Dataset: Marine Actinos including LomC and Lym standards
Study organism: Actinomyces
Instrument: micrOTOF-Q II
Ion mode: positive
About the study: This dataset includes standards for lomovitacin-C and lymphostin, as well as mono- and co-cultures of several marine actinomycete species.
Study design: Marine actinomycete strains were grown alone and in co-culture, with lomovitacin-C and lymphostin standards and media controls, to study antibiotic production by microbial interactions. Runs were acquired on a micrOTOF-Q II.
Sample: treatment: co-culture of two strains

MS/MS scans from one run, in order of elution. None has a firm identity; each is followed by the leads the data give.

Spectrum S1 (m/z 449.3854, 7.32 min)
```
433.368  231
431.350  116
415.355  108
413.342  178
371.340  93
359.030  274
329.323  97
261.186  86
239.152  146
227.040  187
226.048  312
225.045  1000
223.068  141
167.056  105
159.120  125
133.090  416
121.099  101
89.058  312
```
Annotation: Reads as siloxane background ion. A better scan would help confirm this. Confidence 0.93.

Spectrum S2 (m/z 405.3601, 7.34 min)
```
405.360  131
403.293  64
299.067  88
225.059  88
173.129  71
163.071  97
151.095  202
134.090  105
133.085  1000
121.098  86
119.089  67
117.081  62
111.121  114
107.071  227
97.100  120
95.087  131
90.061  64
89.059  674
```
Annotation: Fragments with one fitting formula: 97.100 C7H13+, 95.087 C7H11+, 89.059 C4H9O2+. Candidate ion formulas, none certain: C23H49O5+, score 0.38. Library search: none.

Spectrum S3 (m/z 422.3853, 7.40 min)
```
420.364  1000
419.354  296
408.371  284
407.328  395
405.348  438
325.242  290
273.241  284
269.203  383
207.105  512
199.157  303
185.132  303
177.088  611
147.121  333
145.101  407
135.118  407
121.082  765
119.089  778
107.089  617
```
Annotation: Fragments with one fitting formula: 135.118 C10H15+. No confident formula. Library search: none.

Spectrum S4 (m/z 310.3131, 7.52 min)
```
310.312  1000 "C20H40NO+ precursor"
293.287  599 "C20H37O+ (NH3 lost)"
276.277  174
275.271  612 "C20H35+ (H2O + NH3 lost)"
268.306  330
226.248  129
149.133  151 "C11H17+ (C9H23NO lost)"
135.119  212
125.095  198 "C8H13O+ (C12H27N lost)"
123.115  132
121.102  322 "C9H13+ (C11H27NO lost)"
114.093  269 "C6H12NO+ (C14H28 lost)"
109.101  270 "C8H13+"
107.087  340 "C8H11+"
100.074  293
97.099  371 "C7H13+"
95.085  547 "C7H11+"
93.070  379 "C7H9+"
```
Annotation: Likely the lipid FA 20:1 amide (C20H39NO, [M+H]+). Confidence 0.75.

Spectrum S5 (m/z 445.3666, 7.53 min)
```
445.363  975 "C29H49O3+ precursor"
443.345  558
442.361  623
427.354  1000 "C29H47O2+ (H2O lost)"
343.339  566 "C25H43+ (C4H6O3 lost)"
341.321  625 "C25H41+ (C4H8O3 lost)"
300.291  510
282.280  624
191.107  470 "C12H15O2+"
159.117  540 "C12H15+"
135.116  534 "C10H15+"
131.084  455 "C10H11+"
121.100  743 "C9H13+"
119.087  478 "C9H11+"
109.102  446 "C8H13+"
107.084  576 "C8H11+"
105.070  525 "C8H9+"
95.085  754 "C7H11+"
```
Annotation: Ion formula probably C29H49O3+. Confidence 0.57.

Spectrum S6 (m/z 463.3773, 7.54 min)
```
445.366  787 "C29H49O3+ (H2O lost)"
428.359  336
427.357  1000 "C29H47O2+ (2 H2O lost)"
385.346  321 "C27H45O+ (C2H6O3 lost)"
343.336  504 "C25H43+ (C4H8O4 lost)"
341.322  645 "C25H41+ (C4H10O4 lost)"
287.203  429
191.111  289
159.116  297 "C12H15+"
147.117  355 "C11H15+"
145.101  317 "C11H13+"
133.101  443 "C10H13+"
131.087  300 "C10H11+"
121.100  393 "C9H13+"
119.086  290 "C9H11+"
109.102  305 "C8H13+"
107.086  426 "C8H11+"
105.071  329 "C8H9+"
```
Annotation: Likely formula C29H50O4 ([M+H]+, ion C29H51O4+). Confidence 0.88.
Candidates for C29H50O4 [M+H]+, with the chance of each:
CCC(CCC(C)C1CCC2C3COC(=O)C4CC(O)C(O)CC4(C)C3CCC12C)C(C)C (0.10)
other (0.90)

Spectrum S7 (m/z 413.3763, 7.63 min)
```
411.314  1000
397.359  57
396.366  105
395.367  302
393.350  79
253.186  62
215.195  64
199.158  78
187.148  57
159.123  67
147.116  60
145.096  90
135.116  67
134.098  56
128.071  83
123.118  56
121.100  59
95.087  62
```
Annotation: Fragments with one fitting formula: 145.096 C6H13N2O2+, 123.118 C9H15+, 95.087 C7H11+. No confident formula. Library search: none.

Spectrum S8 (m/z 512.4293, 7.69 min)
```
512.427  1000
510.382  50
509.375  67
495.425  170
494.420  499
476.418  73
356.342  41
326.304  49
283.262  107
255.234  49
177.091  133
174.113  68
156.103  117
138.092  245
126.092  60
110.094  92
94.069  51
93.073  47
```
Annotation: Losses from the precursor: H2O to 494.420. Candidate ion formulas, none certain: C30H58NO5+, score 0.80. Top candidate: [M+H]+ of C30H57NO5. Under C30H58NO5+: fragments: 494.420 C30H56NO4+, 326.304 C20H40NO2+, 283.262 C18H35O2+, 255.234 C16H31O2+, 177.091 C11H13O2+, 174.113 C8H16NO3+, 156.103 C8H14NO2+, 138.092 C8H12NO+, 126.092 C7H12NO+. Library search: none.
